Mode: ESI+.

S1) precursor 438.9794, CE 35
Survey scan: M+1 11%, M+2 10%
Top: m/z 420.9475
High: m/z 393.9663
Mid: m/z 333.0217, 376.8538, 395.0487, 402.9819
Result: Likely inorganic or metal-containing ion. A better scan would help confirm this. RT = 20.4 min

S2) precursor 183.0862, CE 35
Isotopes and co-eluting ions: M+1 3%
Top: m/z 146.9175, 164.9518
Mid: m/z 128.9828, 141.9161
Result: Tentative composition C6H15O6+. Much of the strong signal is not assigned to this ion. RT = 20.7 min

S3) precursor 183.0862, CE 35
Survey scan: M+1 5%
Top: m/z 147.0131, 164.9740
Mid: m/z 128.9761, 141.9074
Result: Tentative composition C6H15O6+. A better scan would help confirm this. Much of the strong signal is not assigned to this ion. RT = 21.0 min

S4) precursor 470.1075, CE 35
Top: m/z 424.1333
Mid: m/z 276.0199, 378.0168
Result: Formula candidates: C15H24N3O12S+ (score 0.09, explains 70%). The spectrum may be mixed. RT = 21.4 min

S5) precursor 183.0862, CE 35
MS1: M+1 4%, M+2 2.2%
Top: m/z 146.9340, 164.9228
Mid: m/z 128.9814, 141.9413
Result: Tentative composition C6H15O6+. Much of the strong signal is not assigned to this ion. RT = 22.1 min

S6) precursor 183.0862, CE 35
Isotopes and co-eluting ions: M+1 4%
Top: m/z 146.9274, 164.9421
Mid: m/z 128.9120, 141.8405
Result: Tentative composition C6H15O6+. Much of the strong signal is not assigned to this ion. RT = 23.0 min

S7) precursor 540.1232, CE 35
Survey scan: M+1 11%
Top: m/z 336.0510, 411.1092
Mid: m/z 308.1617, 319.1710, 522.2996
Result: Formula candidates: C21H28NNaO12P+ (score 0.09, explains 90%). RT = 25.2 min

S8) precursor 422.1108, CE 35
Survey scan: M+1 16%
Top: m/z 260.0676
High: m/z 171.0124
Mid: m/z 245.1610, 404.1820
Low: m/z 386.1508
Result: Formula candidates: C18H21N3O7P+ (score 0.41, explains 63%). RT = 25.6 min

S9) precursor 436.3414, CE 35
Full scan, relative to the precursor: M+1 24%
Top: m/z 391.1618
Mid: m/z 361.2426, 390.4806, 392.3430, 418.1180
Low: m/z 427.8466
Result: Tentative composition C26H46NO4+. A better scan would help confirm this. Much of the strong signal is not assigned to this ion. RT = 25.6 min

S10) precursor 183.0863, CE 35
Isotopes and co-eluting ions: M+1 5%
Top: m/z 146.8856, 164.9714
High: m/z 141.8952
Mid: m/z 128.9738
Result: Tentative composition C6H15O6+. Much of the strong signal is not assigned to this ion. RT = 25.9 min

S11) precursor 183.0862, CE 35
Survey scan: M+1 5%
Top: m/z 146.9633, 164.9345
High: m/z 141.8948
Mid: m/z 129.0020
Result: Tentative composition C6H15O6+. Much of the strong signal is not assigned to this ion. RT = 26.4 min

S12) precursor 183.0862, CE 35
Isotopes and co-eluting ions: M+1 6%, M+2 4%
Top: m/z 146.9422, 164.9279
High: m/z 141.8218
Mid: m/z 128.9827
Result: Tentative composition C6H15O6+. Much of the strong signal is not assigned to this ion. RT = 26.8 min

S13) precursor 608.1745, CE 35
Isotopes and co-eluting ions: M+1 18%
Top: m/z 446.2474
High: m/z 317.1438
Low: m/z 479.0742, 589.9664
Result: Formula candidates: C29H36Cl2N3O5S+ (score 0.08, explains 80%). RT = 27.0 min

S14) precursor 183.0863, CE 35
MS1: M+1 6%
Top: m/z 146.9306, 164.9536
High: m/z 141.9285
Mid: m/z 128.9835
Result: Tentative composition C6H15O6+. Much of the strong signal is not assigned to this ion. RT = 27.4 min

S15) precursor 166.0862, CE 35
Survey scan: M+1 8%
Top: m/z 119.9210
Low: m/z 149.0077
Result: Tentative composition C9H12NO2+. A better scan would help confirm this. Much of the strong signal is not assigned to this ion. RT = 28.4 min

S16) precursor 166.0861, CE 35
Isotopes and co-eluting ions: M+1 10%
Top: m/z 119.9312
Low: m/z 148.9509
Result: Composition C9H12NO2+; not identified further. Much of the strong signal is not assigned to this ion. RT = 28.5 min

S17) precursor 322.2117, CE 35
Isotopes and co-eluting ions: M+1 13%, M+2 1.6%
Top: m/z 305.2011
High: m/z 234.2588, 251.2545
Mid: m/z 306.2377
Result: Tentative composition C17H28N3O3+. A better scan would help confirm this. Much of the strong signal is not assigned to this ion. RT = 28.5 min

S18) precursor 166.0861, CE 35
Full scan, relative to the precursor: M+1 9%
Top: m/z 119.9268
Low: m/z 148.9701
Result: Composition C9H12NO2+; not identified further. Much of the strong signal is not assigned to this ion. RT = 28.5 min

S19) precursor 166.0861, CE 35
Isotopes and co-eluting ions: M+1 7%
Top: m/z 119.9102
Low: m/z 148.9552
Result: Tentative composition C9H12NO2+. Much of the strong signal is not assigned to this ion. RT = 28.9 min

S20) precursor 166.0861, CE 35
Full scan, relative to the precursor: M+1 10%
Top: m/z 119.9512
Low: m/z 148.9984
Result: Composition C9H12NO2+; not identified further. Much of the strong signal is not assigned to this ion. RT = 28.9 min

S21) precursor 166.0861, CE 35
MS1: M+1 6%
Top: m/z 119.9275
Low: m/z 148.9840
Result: Composition C9H12NO2+; not identified further. A better scan would help confirm this. Much of the strong signal is not assigned to this ion. RT = 28.9 min

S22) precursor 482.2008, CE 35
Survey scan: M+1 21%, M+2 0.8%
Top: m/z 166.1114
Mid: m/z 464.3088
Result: Formula candidates: C28H30FKN3O+ (score 0.18, explains 55%); C25H31F2KN3O2+ (score 0.17, explains 55%). RT = 29.0 min

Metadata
Listed for the study as a whole: Petroselinum crispum, blank sample
MS platform: LTQ-FT (Thermo Fisher Scientific)
Sample metadata: treatment: cultivation shelf grown, 34S labeled; cultivar: Paramount; organism: Petroselinum crispum; tissue: root
Title: LC-MS analysis of parsley
